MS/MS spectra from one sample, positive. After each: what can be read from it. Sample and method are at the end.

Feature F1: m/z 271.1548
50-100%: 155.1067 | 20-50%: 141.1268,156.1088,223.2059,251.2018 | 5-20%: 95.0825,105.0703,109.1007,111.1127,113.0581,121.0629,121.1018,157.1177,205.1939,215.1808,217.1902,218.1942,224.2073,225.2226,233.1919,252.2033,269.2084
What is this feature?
Low-mass fragments fit 121.1018 C9H13+, 109.1007 C8H13+, 105.0703 C8H9+. Retention 5.5 min.

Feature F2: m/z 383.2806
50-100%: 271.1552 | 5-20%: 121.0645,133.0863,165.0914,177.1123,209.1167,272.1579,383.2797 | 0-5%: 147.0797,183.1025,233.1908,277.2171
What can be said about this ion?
Tentatively Triton X-45(n=4), CC(C)(C)CC(C)(C)c1ccc(OCCOCCOCCOCCO)cc1 (C22H38O5, [M+H]+). Retention 5.6 min.
Annotated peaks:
383.2797 precursor
271.1552 C14H23O5+
209.1167 C12H17O3+
165.0914 C10H13O2+
121.0645 C8H9O+
Chance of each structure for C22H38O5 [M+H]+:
Triton X-45(n=4), CC(C)(C)CC(C)(C)c1ccc(OCCOCCOCCOCCO)cc1: 0.70
CCCCCC(C)(C)c1ccc(OCCOCCOCCOCCO)cc1: 0.04
not listed: 0.26

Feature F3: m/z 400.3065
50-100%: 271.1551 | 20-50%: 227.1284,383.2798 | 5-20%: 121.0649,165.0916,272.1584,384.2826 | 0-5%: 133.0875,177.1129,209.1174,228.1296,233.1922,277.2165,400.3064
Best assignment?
Tentatively Triton X-45(n=4), CC(C)(C)CC(C)(C)c1ccc(OCCOCCOCCOCCO)cc1 (C22H38O5, [M+NH4]+). Retention 5.6 min.
Annotated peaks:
400.3064 precursor
383.2798 C22H39O5+
271.1551 C14H23O5+
227.1284 C12H19O4+
165.0916 C10H13O2+
121.0649 C8H9O+
Chance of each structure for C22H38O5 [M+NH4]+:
Triton X-45(n=4), CC(C)(C)CC(C)(C)c1ccc(OCCOCCOCCOCCO)cc1: 0.67
CCCCCC(C)(C)c1ccc(OCCOCCOCCOCCO)cc1: 0.03
not listed: 0.30

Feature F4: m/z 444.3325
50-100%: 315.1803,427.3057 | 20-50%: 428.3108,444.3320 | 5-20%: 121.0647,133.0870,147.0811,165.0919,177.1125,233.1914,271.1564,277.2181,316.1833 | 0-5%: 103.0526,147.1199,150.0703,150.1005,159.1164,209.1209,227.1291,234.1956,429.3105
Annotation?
Likely CC(C)(C)CC(C)(C)c1ccc(OCCOCCOCCOCCOCCO)cc1 (C24H42O6, [M+NH4]+). Retention 5.6 min.
Annotated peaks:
444.3320 precursor
427.3057 C24H43O6+
315.1803 C16H27O6+ from *c1ccc(OCCOCCOCCOCCOCCO)cc1
233.1914 C16H25O+ from *CCOc1ccc(C(C)(C)CC(C)(C)C)cc1
227.1291 C12H19O4+
165.0919 C10H13O2+
147.0811 C10H11O+
121.0647 C8H9O+
Chance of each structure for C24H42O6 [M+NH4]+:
CC(C)(C)CC(C)(C)c1ccc(OCCOCCOCCOCCOCCO)cc1: 0.74
CCCCCC(C)(C)c1ccc(OCCOCCOCCOCCOCCO)cc1: 0.05
not listed: 0.21

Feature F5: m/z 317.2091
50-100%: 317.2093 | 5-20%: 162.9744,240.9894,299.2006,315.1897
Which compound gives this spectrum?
Composition C20H29O3+; not identified further. A better scan would help confirm this. Retention 5.6 min.

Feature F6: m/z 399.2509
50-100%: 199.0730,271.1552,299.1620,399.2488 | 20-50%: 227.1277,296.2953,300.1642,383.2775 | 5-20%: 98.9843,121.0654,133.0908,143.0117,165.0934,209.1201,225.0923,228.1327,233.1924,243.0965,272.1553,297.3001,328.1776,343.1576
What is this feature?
Tentatively Tri(butoxyethyl)phosphate, CCCCOCCOP(=O)(OCCOCCCC)OCCOCCCC or a related isomer (C18H39O7P, [M+H]+). Retention 5.7 min.

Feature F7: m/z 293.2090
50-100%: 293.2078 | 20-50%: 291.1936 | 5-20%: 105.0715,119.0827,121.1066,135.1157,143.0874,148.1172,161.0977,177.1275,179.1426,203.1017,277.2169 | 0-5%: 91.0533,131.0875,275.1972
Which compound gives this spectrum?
Best ion formula, uncertain: C16H30NaO3+. This ion alone may not settle the call. Retention 5.8 min.

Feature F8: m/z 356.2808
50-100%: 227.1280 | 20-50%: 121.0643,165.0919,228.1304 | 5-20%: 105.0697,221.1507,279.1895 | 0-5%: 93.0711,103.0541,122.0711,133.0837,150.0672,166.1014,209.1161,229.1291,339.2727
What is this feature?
Tentatively CC(C)(C)CC(C)(C)c1ccc(OCCOCCOCCO)cc1 (C20H34O4, [M+NH4]+). Retention 5.9 min.
Annotated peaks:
227.1280 C12H19O4+
165.0919 C10H13O2+
121.0643 C8H9O+
105.0697 C8H9+
103.0541 C8H7+
Chance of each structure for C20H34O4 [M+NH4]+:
CC(C)(C)CC(C)(C)c1ccc(OCCOCCOCCO)cc1: 0.61
CCCCCC(C)(C)c1ccc(OCCOCCOCCO)cc1: 0.06
not listed: 0.33

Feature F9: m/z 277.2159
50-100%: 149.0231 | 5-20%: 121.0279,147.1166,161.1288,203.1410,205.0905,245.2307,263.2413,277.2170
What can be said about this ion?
Best ion formula, uncertain: C18H29O2+. A better scan would help confirm this. Much of the strong signal is not assigned to this ion. Retention 6.1 min.

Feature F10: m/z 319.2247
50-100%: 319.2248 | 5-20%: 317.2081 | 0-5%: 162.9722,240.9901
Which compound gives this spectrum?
Best ion formula, uncertain: C18H32NaO3+. Retention 6.3 min.

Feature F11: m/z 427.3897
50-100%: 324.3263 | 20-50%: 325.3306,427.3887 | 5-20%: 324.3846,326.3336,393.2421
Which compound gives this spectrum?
Tentatively carboxymethyl-dimethyl-[3-(octadecanoylamino)propyl]azanium, CCCCCCCCCCCCCCCCCC(=O)NCCC[N+](C)(C)CC(=O)[O-] or a related isomer (C25H50N2O3, [M+H]+). A better scan would help confirm this. Retention 6.4 min.
Annotated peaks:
427.3887 precursor
324.3263 C21H42NO+
Chance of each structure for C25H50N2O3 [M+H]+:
carboxymethyl-dimethyl-[3-(octadecanoylamino)propyl]azanium, CCCCCCCCCCCCCCCCCC(=O)NCCC[N+](C)(C)CC(=O)[O-]: 0.55
CC(C)CCCCCCCCCCCCCCC(=O)NCCC[N+](C)(C)CC(=O)[O-]: 0.04
not listed: 0.41

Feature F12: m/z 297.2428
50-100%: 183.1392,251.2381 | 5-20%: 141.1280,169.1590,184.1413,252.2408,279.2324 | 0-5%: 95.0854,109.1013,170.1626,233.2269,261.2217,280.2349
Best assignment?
C18H33O3+; most likely C18H32O3 as [M+H]+. No structure assigned. Retention 6.4 min.

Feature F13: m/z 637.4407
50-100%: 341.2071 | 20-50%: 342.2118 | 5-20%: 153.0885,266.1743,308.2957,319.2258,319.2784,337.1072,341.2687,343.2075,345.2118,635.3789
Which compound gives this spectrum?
Best ion formula, uncertain: C35H61N2O8+. Retention 6.4 min.
Annotated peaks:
341.2687 C20H37O4+
341.2071 C17H29N2O5+
337.1072 C20H17O5+
319.2258 C20H31O3+
308.2957 C20H38NO+
266.1743 C15H24NO3+

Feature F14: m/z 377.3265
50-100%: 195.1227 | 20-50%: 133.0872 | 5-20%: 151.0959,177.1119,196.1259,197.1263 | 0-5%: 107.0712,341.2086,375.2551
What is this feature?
Tentatively 2-[2-[2-(2-tridecoxyethoxy)ethoxy]ethoxy]ethanol, CCCCCCCCCCCCCOCCOCCOCCOCCO or a related isomer (C21H44O5, [M+H]+). Retention 7.2 min.
Annotated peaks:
195.1227 C8H19O5+
151.0959 C6H15O4+
Chance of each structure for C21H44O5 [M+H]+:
2-[2-[2-(2-tridecoxyethoxy)ethoxy]ethoxy]ethanol, CCCCCCCCCCCCCOCCOCCOCCOCCO: 0.57
not listed: 0.43

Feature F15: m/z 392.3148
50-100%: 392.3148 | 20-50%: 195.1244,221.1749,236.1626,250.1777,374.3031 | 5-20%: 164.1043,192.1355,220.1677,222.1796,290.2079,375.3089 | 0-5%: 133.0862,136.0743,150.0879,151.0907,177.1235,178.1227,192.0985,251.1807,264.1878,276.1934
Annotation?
Best ion formula, uncertain: C24H42NO3+. A better scan would help confirm this. Retention 7.4 min.

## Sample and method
Source: Cyanobacteria
MS platform: maXis
Study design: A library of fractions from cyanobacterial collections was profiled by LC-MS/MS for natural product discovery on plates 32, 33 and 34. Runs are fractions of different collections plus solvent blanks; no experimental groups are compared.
Dataset: Cyanobacteria Plate 32 33 34
MassIVE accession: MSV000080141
